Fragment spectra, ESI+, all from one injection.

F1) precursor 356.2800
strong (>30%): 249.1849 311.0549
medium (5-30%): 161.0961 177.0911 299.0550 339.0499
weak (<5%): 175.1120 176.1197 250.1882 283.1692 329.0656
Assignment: Ion formula probably C20H38NO4+. This scan alone may not settle the call. Some main peaks are unassigned, so the spectrum may be mixed. RT 1799 s.

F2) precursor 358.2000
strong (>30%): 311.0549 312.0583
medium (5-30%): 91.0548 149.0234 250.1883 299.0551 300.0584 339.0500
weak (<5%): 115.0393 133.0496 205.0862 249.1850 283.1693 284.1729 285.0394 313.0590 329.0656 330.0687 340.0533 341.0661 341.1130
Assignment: Ion formula probably C21H28NO4+. This scan alone may not settle the call. Some main peaks are unassigned, so the spectrum may be mixed. RT 1801 s.

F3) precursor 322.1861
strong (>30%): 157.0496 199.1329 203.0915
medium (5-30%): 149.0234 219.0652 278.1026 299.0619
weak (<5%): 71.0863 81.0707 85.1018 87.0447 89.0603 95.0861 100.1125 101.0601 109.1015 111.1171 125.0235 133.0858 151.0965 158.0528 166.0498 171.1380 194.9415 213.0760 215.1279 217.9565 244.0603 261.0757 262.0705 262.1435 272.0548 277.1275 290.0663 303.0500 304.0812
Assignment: Likely formula C14H24O7 ([M+NH4]+, ion C14H28NO7+). RT 1828 s.
Fragment ions: 203.0915 C9H15O5+ (loss of C5H13NO2); 199.1329 C11H19O3+ (loss of C3H9NO4); 157.0496 C7H9O4+ (loss of C7H19NO3); 151.0965 C6H15O4+ (loss of C8H13NO3); 149.0234 C8H5O3+ (loss of C6H23NO4); 89.0603 C4H9O2+

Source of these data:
Species: Aspergillus nidulans
MS platform: Q Exactive
Preparation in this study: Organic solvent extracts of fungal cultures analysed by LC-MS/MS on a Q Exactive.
Strain: FGSC A4
Extract: organic solvent extract
Genotype: wild type
Title: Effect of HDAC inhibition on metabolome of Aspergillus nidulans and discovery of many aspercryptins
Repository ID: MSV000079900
